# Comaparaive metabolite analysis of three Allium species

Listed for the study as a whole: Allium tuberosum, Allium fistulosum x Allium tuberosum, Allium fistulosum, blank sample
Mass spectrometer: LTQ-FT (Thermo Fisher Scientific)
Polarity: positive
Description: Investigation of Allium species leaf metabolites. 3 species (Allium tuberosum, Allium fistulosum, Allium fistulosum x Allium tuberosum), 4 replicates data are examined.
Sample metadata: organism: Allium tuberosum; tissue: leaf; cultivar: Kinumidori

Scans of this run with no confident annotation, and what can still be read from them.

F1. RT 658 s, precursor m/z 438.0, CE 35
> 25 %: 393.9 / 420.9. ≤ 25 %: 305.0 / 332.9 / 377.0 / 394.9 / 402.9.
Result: Likely inorganic or metal-containing ion. Estimated probability 0.65.

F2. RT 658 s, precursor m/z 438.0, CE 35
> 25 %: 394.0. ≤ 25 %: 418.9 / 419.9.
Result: Likely inorganic or metal-containing ion. This scan alone may not settle the call. Estimated probability 0.78.

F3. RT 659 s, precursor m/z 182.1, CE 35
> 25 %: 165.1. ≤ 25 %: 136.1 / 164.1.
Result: Best ion formula, uncertain: C9H12NO3+. This scan alone may not settle the call.

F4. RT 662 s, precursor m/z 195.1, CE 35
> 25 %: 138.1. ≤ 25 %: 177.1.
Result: Best ion formula, uncertain: C8H11N4O2+. Estimated probability 0.89.

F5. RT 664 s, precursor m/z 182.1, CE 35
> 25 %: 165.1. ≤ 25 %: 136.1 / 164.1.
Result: Best ion formula, uncertain: C9H12NO3+. This scan alone may not settle the call.

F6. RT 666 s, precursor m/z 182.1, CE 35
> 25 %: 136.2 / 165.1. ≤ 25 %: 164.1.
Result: The ion is C9H12NO3+. This scan alone may not settle the call. Estimated probability 0.93.

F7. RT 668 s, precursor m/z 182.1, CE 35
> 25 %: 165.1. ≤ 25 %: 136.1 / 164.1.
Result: Best ion formula, uncertain: C9H12NO3+. This scan alone may not settle the call.

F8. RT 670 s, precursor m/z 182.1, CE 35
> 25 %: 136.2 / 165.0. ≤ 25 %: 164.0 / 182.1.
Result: Best ion formula, uncertain: C9H12NO3+. This scan alone may not settle the call.

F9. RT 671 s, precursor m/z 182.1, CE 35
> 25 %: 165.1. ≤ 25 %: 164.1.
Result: The ion is C9H12NO3+. This scan alone may not settle the call.

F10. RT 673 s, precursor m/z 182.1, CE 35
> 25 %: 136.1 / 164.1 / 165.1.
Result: Best ion formula, uncertain: C9H12NO3+. This scan alone may not settle the call.

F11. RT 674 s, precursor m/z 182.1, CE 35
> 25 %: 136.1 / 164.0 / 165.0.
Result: Best ion formula, uncertain: C9H12NO3+. This scan alone may not settle the call.

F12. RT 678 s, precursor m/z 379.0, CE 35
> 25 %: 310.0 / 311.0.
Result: Likely inorganic or metal-containing ion. This scan alone may not settle the call. Estimated probability 0.78.

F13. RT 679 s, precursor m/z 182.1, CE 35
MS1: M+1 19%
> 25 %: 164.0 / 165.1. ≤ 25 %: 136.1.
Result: The ion is C9H12NO3+. This scan alone may not settle the call.

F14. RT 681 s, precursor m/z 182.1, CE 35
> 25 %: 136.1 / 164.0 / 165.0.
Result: Best ion formula, uncertain: C9H12NO3+. This scan alone may not settle the call.

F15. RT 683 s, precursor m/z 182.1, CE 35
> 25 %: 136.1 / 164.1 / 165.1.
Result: The ion is C9H12NO3+. This scan alone may not settle the call.

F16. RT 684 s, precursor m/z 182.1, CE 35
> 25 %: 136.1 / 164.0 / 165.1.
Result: The ion is C9H12NO3+. This scan alone may not settle the call.

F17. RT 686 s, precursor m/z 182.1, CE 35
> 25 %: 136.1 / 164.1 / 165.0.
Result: Best ion formula, uncertain: C9H12NO3+. This scan alone may not settle the call.

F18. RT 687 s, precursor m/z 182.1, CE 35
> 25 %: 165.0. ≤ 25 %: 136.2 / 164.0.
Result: The ion is C9H12NO3+. This scan alone may not settle the call.

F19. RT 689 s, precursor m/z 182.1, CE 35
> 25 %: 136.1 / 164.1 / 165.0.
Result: The ion is C9H12NO3+. This scan alone may not settle the call.

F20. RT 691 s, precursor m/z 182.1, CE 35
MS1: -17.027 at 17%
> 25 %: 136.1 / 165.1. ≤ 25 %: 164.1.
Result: Best ion formula, uncertain: C9H12NO3+. This scan alone may not settle the call.

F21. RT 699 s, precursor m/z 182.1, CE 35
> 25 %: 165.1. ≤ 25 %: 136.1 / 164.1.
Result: Best ion formula, uncertain: C9H12NO3+. Estimated probability 0.85.

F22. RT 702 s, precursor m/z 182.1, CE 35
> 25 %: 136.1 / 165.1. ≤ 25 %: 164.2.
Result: Best ion formula, uncertain: C9H12NO3+. This scan alone may not settle the call.

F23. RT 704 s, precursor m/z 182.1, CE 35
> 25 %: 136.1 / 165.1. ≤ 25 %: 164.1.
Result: Best ion formula, uncertain: C9H12NO3+. This scan alone may not settle the call.

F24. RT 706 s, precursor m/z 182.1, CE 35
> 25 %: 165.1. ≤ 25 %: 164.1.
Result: Best ion formula, uncertain: C9H12NO3+. This scan alone may not settle the call.

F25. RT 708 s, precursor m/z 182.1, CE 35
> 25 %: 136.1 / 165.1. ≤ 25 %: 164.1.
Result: The ion is C9H12NO3+. This scan alone may not settle the call.
